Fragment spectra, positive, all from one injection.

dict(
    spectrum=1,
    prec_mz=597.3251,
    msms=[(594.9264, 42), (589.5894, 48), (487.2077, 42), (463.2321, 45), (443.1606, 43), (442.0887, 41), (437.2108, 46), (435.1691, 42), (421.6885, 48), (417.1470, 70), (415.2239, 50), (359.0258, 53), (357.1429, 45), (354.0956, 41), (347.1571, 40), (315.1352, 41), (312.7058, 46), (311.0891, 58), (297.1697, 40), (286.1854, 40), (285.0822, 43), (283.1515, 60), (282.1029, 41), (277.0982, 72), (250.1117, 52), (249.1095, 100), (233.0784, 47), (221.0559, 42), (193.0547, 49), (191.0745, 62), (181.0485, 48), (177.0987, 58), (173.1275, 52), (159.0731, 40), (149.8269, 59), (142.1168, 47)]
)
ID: Tentative composition C30H46N4NaO7+. This spectrum alone may not be enough to confirm it. Confidence 0.60. It comes off at 3.0 min.
Peaks:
  354.0956 C17H17NNaO6+
  173.1275 C8H17N2O2+
  159.0731 C4H12N2NaO3+

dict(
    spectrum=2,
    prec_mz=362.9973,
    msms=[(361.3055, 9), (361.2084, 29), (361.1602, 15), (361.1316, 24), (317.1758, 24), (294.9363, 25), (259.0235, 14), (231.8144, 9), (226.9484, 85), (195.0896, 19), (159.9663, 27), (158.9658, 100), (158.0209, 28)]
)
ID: Likely inorganic or metal-containing ion. This scan alone may not settle the call. Confidence 0.77. It comes off at 10.1 min.

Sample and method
Source: Homo sapiens
MS platform: maXis
This injection: clinical group: healthy; extract: ethanol-water (1:1); method: electrospray ionization (positive), C18 reverse phase, maXis Impact; material: skin swab
Project: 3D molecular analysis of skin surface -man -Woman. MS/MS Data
